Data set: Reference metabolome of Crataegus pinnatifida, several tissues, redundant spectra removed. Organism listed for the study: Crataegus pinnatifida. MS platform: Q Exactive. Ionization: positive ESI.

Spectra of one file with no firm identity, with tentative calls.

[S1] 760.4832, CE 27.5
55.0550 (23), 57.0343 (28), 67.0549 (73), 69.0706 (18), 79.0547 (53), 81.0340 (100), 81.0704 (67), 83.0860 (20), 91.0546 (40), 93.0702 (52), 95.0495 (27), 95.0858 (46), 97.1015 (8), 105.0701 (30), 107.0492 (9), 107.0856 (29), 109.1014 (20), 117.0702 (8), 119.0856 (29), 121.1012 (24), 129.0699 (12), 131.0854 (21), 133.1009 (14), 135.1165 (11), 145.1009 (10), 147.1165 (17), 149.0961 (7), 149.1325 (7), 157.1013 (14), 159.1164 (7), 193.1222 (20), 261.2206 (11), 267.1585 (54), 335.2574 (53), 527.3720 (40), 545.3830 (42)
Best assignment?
Low-mass fragments fit 159.1164 C12H15+, 157.1013 C12H13+, 149.1325 C11H17+, 149.0961 C10H13O+, 147.1165 C11H15+, 145.1009 C11H13+, 135.1165 C10H15+, 133.1009 C10H13+, 131.0854 C10H11+, 129.0699 C10H9+, 121.1012 C9H13+, 119.0856 C9H11+, 117.0702 C9H9+, 109.1014 C8H13+, 107.0856 C8H11+, 107.0492 C7H7O+, 105.0701 C8H9+, 97.1015 C7H13+, 95.0858 C7H11+, 95.0495 C6H7O+, 93.0702 C7H9+, 91.0546 C7H7+, 83.0860 C6H11+, 81.0704 C6H9+, 81.0340 C5H5O+, 79.0547 C6H7+. No formula scored well. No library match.

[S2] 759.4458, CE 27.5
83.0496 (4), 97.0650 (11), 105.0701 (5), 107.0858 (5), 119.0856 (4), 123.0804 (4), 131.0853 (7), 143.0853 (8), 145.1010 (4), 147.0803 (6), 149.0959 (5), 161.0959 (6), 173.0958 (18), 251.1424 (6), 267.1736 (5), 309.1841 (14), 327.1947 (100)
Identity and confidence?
Ranked ion formulas (unconfirmed): C46H63O9+ (93% of fragment height). If right, neutral C46H62O9, [M+H]+. Assuming C46H63O9+: main product ions: 327.1947 C21H27O3+, 267.1736 C19H23O+, 251.1424 C18H19O+, 173.0958 C12H13O+, 161.0959 C11H13O+, 149.0959 C10H13O+, 147.0803 C10H11O+, 145.1010 C11H13+, 143.0853 C11H11+, 131.0853 C10H11+, 123.0804 C8H11O+, 119.0856 C9H11+, 107.0858 C8H11+, 105.0701 C8H9+, 97.0650 C6H9O+, 83.0496 C5H7O+. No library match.

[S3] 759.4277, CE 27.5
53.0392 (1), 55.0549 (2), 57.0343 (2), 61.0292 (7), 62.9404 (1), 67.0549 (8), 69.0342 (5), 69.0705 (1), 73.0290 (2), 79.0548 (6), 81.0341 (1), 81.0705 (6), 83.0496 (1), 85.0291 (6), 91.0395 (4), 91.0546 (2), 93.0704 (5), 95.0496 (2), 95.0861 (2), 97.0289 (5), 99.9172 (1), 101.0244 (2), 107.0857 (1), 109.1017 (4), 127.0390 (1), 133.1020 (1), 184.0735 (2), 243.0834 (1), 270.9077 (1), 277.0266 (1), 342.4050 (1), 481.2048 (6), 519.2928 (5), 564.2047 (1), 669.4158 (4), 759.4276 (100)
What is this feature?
Tentative composition C40H64NaO12+.
Annotated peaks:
759.4276 C40H64NaO12+ precursor
519.2928 C27H44NaO8+
481.2048 C22H34NaO10+
243.0834 C9H16NaO6+
184.0735 C9H12O4+•
133.1020 C10H13+
127.0390 C6H7O3+
109.1017 C8H13+
107.0857 C8H11+
101.0244 C4H5O3+
97.0289 C5H5O2+
95.0861 C7H11+
95.0496 C6H7O+
93.0704 C7H9+
91.0546 C7H7+
91.0395 C3H7O3+
85.0291 C4H5O2+
83.0496 C5H7O+
81.0705 C6H9+
81.0341 C5H5O+
79.0548 C6H7+
73.0290 C3H5O2+
69.0705 C5H9+
69.0342 C4H5O+
67.0549 C5H7+
61.0292 C2H5O2+
57.0343 C3H5O+
55.0549 C4H7+
53.0392 C4H5+

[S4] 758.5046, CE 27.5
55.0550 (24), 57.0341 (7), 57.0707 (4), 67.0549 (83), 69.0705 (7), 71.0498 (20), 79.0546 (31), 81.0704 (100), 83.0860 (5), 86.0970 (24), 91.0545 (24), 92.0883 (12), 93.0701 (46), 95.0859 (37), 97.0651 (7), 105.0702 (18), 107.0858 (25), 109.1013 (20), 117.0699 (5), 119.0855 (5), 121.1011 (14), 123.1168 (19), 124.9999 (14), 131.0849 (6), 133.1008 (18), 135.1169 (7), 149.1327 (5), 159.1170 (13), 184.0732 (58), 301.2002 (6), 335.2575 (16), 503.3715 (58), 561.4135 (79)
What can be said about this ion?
Low-mass fragments fit 159.1170 C12H15+, 135.1169 C10H15+, 133.1008 C10H13+, 123.1168 C9H15+, 121.1011 C9H13+, 119.0855 C9H11+, 109.1013 C8H13+, 107.0858 C8H11+, 105.0702 C8H9+, 97.0651 C6H9O+, 95.0859 C7H11+, 93.0701 C7H9+, 91.0545 C7H7+, 86.0970 C5H12N+, 83.0860 C6H11+, 81.0704 C6H9+, 79.0546 C6H7+, 69.0705 C5H9+. No formula scored well. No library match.

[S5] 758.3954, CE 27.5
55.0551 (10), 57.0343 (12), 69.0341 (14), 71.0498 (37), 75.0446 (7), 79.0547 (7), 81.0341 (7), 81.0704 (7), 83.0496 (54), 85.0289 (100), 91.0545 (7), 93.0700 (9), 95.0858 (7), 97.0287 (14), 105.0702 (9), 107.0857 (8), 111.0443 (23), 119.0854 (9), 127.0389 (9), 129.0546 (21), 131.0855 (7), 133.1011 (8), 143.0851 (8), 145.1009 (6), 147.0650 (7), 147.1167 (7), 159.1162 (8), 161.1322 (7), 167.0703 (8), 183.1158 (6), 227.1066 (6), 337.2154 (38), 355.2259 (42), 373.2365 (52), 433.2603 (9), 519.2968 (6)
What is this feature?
[M+NH4]+ of C37H56O15; a weak lead is CC(=O)OCC12CCC(OC3OC(C)C(OC4OC(CO)C(O)C(O)C4O)C(O)C3O)CC1CCC1C2CCC2(C)C(C3=CC(=O)OC3)CCC12O or something close to it.
Annotated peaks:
519.2968 C29H43O8+
373.2365 C23H33O4+
355.2259 C23H31O3+
337.2154 C23H29O2+
227.1066 C15H15O2+
167.0703 C9H11O3+
161.1322 C12H17+
159.1162 C12H15+
147.1167 C11H15+
147.0650 C6H11O4+
145.1009 C11H13+
143.0851 C11H11+
133.1011 C10H13+
131.0855 C10H11+
129.0546 C6H9O3+
127.0389 C6H7O3+
119.0854 C9H11+
111.0443 C6H7O2+
107.0857 C8H11+
105.0702 C8H9+
97.0287 C5H5O2+
95.0858 C7H11+
93.0700 C7H9+
91.0545 C7H7+
85.0289 C4H5O2+
83.0496 C5H7O+
81.0704 C6H9+
81.0341 C5H5O+
79.0547 C6H7+
75.0446 C3H7O2+
71.0498 C4H7O+
69.0341 C4H5O+
57.0343 C3H5O+
55.0551 C4H7+

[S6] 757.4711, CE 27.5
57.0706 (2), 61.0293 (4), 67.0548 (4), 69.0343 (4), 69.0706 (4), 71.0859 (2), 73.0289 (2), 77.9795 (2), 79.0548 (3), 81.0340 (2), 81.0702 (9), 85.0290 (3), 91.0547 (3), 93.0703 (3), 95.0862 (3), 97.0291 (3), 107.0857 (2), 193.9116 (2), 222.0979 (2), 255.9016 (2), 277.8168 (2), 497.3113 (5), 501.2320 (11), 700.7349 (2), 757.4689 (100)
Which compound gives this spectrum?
Low-mass fragments fit 107.0857 C8H11+, 93.0703 C7H9+, 91.0547 C7H7+, 85.0290 C4H5O2+, 81.0702 C6H9+, 81.0340 C5H5O+, 79.0548 C6H7+, 73.0289 C3H5O2+, 71.0859 C5H11+. Ranked ion formulas (unconfirmed): C40H69O13+ (50% of fragment height). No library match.

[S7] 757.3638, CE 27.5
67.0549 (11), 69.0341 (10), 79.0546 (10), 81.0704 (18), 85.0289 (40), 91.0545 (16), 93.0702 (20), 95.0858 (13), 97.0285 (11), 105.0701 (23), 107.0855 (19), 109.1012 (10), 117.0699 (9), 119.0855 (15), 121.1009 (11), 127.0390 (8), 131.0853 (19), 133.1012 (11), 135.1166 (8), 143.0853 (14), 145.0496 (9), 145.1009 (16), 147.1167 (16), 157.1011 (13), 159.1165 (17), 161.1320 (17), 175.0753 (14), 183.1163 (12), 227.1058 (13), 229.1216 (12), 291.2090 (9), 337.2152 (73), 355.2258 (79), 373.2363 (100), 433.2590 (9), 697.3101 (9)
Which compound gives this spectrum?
Ion C37H57O16+, likely [M+H]+ of C37H56O16; structure open.
Annotated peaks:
433.2590 C25H37O6+
373.2363 C23H33O4+
355.2258 C23H31O3+
229.1216 C15H17O2+
183.1163 C14H15+
175.0753 C11H11O2+
161.1320 C12H17+
159.1165 C12H15+
157.1011 C12H13+
147.1167 C11H15+
145.1009 C11H13+
145.0496 C6H9O4+
143.0853 C11H11+
135.1166 C10H15+
133.1012 C10H13+
131.0853 C10H11+
127.0390 C6H7O3+
121.1009 C9H13+
119.0855 C9H11+
117.0699 C9H9+
109.1012 C8H13+
107.0855 C8H11+
105.0701 C8H9+
97.0285 C5H5O2+
95.0858 C7H11+
93.0702 C7H9+
91.0545 C7H7+
85.0289 C4H5O2+
81.0704 C6H9+
79.0546 C6H7+
69.0341 C4H5O+
67.0549 C5H7+
Structure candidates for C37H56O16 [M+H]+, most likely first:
CC(=O)OC1CC2(O)C3CCC4CC(OC5OC(COC6OC(CO)C(O)C(O)C6O)C(O)C(O)C5O)CCC4(C)C3CCC2(C)C1C1=CC(=O)OC1: 0.14
CC(=O)OC1CC2(O)C3CCC4CC(OC5OC(CO)C(OC6OC(CO)C(O)C(O)C6O)C(O)C5O)CCC4(C)C3CCC2(C)C1C1=CC(=O)OC1: 0.03
something else: 0.83

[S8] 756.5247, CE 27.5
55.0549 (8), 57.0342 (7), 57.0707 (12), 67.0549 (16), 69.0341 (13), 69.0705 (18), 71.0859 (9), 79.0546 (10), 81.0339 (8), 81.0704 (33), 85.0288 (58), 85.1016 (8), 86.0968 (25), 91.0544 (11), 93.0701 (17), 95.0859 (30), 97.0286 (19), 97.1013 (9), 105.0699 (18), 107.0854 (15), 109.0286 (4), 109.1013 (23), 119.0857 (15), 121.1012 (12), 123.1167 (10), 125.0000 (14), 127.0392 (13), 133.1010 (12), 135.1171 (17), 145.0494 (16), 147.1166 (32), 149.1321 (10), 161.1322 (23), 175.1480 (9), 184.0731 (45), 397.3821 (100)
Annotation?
Low-mass fragments fit 161.1322 C12H17+, 149.1321 C11H17+, 147.1166 C11H15+, 135.1171 C10H15+, 133.1010 C10H13+, 127.0392 C6H7O3+, 123.1167 C9H15+, 121.1012 C9H13+, 119.0857 C9H11+, 109.1013 C8H13+, 107.0854 C8H11+, 105.0699 C8H9+, 97.1013 C7H13+, 97.0286 C5H5O2+, 95.0859 C7H11+, 93.0701 C7H9+, 91.0544 C7H7+, 86.0968 C5H12N+, 85.1016 C6H13+, 85.0288 C4H5O2+, 81.0704 C6H9+, 81.0339 C5H5O+, 79.0546 C6H7+, 71.0859 C5H11+, 69.0705 C5H9+. No formula scored well. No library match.

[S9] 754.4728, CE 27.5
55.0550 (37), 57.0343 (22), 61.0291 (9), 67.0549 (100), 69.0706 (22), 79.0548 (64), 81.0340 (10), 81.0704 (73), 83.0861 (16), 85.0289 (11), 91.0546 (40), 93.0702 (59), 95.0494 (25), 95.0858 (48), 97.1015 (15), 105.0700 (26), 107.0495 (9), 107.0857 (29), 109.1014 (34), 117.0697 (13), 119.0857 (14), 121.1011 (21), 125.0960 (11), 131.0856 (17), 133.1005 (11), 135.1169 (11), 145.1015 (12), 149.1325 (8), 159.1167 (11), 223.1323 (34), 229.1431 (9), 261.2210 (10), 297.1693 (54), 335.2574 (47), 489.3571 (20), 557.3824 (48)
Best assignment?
Low-mass fragments fit 159.1167 C12H15+, 149.1325 C11H17+, 145.1015 C11H13+, 135.1169 C10H15+, 131.0856 C10H11+, 125.0960 C8H13O+, 121.1011 C9H13+, 119.0857 C9H11+, 117.0697 C9H9+, 109.1014 C8H13+, 107.0857 C8H11+, 107.0495 C7H7O+, 105.0700 C8H9+, 97.1015 C7H13+, 95.0858 C7H11+, 95.0494 C6H7O+, 93.0702 C7H9+, 91.0546 C7H7+, 85.0289 C4H5O2+, 83.0861 C6H11+, 81.0704 C6H9+, 81.0340 C5H5O+, 79.0548 C6H7+. No formula scored well. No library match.

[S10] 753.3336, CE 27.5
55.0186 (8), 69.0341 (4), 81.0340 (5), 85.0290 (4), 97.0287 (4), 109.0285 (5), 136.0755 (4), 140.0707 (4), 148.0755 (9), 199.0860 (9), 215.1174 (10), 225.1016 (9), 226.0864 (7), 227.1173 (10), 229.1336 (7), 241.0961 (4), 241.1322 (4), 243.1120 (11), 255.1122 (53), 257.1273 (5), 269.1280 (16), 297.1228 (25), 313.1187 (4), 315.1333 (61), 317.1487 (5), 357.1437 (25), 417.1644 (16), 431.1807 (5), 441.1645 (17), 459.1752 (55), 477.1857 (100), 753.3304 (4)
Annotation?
Low-mass fragments fit 109.0285 C6H5O2+, 81.0340 C5H5O+. No formula scored well. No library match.

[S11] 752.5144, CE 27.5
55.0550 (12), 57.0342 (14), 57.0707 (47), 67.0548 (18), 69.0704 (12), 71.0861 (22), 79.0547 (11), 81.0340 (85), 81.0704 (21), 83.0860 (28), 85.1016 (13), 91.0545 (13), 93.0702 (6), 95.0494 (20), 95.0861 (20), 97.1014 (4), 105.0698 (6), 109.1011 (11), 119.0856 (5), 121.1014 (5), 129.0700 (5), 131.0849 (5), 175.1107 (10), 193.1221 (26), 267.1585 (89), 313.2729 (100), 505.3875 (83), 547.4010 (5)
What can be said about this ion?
Low-mass fragments fit 109.1011 C8H13+, 105.0698 C8H9+, 95.0861 C7H11+, 95.0494 C6H7O+, 93.0702 C7H9+, 91.0545 C7H7+, 85.1016 C6H13+, 83.0860 C6H11+, 81.0704 C6H9+, 81.0340 C5H5O+, 79.0547 C6H7+, 71.0861 C5H11+, 69.0704 C5H9+, 67.0548 C5H7+. No formula scored well. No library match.

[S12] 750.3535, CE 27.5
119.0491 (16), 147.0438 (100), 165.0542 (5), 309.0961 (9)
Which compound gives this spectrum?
Ranked ion formulas (unconfirmed): C47H48N3O6+ (96% of fragment height). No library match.

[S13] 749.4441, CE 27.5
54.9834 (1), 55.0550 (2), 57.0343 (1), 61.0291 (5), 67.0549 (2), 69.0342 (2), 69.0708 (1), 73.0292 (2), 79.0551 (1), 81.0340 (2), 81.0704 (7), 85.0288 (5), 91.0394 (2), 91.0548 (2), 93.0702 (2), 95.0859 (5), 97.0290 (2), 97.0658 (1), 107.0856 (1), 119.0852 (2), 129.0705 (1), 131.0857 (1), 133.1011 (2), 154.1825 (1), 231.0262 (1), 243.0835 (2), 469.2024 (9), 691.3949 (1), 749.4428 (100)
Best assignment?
Ion C39H66NaO12+, likely [M+Na]+ of C39H66O12; structure open.
Annotated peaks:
749.4428 C39H66NaO12+ precursor
243.0835 C9H16NaO6+
231.0262 C10H8NaO5+
133.1011 C10H13+
131.0857 C10H11+
129.0705 C10H9+
119.0852 C9H11+
107.0856 C8H11+
97.0658 C6H9O+
97.0290 C5H5O2+
95.0859 C7H11+
93.0702 C7H9+
91.0548 C7H7+
91.0394 C3H7O3+
85.0288 C4H5O2+
81.0704 C6H9+
81.0340 C5H5O+
79.0551 C6H7+
73.0292 C3H5O2+
69.0708 C5H9+
69.0342 C4H5O+
67.0549 C5H7+
61.0291 C2H5O2+
57.0343 C3H5O+
55.0550 C4H7+

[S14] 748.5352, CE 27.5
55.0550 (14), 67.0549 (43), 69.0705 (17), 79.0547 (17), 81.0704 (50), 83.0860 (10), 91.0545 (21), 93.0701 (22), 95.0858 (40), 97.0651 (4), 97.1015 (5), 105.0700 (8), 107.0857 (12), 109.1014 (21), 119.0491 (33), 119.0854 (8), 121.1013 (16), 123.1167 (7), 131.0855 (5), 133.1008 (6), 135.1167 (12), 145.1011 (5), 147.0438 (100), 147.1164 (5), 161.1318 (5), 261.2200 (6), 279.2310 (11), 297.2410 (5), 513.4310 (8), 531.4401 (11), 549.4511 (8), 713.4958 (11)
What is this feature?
Ion C43H74NO9+, likely [M+NH4]+ of C43H70O9; structure open.
Annotated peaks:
549.4511 C34H61O5+
531.4401 C34H59O4+
513.4310 C34H57O3+
161.1318 C12H17+
147.1164 C11H15+
147.0438 C9H7O2+
145.1011 C11H13+
135.1167 C10H15+
133.1008 C10H13+
131.0855 C10H11+
123.1167 C9H15+
121.1013 C9H13+
119.0854 C9H11+
119.0491 C8H7O+
109.1014 C8H13+
107.0857 C8H11+
105.0700 C8H9+
97.1015 C7H13+
97.0651 C6H9O+
95.0858 C7H11+
93.0701 C7H9+
91.0545 C7H7+
83.0860 C6H11+
81.0704 C6H9+
79.0547 C6H7+
69.0705 C5H9+
67.0549 C5H7+
55.0550 C4H7+

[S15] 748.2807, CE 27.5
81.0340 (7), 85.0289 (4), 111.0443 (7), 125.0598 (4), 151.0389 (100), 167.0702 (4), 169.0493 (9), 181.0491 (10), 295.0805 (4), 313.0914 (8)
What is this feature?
Ranked ion formulas (unconfirmed): C36H46NO16+ (83% of fragment height). Assuming C36H46NO16+: peaks explained: 313.0914 C14H17O8+, 295.0805 C14H15O7+, 181.0491 C9H9O4+, 169.0493 C8H9O4+, 167.0702 C9H11O3+, 151.0389 C8H7O3+, 125.0598 C7H9O2+, 111.0443 C6H7O2+, 85.0289 C4H5O2+, 81.0340 C5H5O+. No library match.

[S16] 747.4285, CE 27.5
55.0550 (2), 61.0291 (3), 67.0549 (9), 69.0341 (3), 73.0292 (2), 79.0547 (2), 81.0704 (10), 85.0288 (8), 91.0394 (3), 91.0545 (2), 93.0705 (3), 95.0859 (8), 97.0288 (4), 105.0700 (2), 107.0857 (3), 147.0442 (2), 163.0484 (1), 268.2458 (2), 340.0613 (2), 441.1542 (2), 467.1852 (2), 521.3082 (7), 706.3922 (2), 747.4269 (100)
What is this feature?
Low-mass fragments fit 107.0857 C8H11+, 105.0700 C8H9+, 97.0288 C5H5O2+, 95.0859 C7H11+, 93.0705 C7H9+, 91.0545 C7H7+, 91.0394 C3H7O3+, 85.0288 C4H5O2+, 81.0704 C6H9+, 79.0547 C6H7+, 69.0341 C4H5O+. No formula scored well. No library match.
